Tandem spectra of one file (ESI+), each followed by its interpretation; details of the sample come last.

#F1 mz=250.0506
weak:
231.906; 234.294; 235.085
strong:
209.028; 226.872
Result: Reads as inorganic or metal-containing ion. A better scan would help confirm this. Retention time: 8.8 min. Collision energy 35.

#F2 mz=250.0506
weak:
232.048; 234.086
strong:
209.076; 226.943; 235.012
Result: Reads as inorganic or metal-containing ion. A better scan would help confirm this. Retention time: 8.8 min. Collision energy 35.

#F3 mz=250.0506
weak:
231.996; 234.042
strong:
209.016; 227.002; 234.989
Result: Reads as inorganic or metal-containing ion. A better scan would help confirm this. Retention time: 8.9 min. Collision energy 35.

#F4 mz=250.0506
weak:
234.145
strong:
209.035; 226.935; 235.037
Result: Reads as inorganic or metal-containing ion. A better scan would help confirm this. Retention time: 8.9 min. Collision energy 35.

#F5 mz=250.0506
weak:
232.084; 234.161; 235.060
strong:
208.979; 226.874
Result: Reads as inorganic or metal-containing ion. A better scan would help confirm this. Retention time: 9.0 min. Collision energy 35.

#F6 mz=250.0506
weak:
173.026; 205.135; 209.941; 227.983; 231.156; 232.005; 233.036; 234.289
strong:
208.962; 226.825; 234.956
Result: Reads as inorganic or metal-containing ion. A better scan would help confirm this. Retention time: 9.0 min. Collision energy 35.

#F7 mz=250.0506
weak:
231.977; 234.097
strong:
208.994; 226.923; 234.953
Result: Reads as inorganic or metal-containing ion. A better scan would help confirm this. Retention time: 9.0 min. Collision energy 35.

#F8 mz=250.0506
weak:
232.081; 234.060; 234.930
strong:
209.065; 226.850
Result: Reads as inorganic or metal-containing ion. A better scan would help confirm this. Retention time: 9.1 min. Collision energy 35.

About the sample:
Listed for the study as a whole: Physcomitrium patens, blank sample
Mass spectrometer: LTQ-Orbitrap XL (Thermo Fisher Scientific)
Sample metadata: strain: Gransden; organism: Physcomitrium patens; treatment: 34S treatment; tissue: gametophore
Title: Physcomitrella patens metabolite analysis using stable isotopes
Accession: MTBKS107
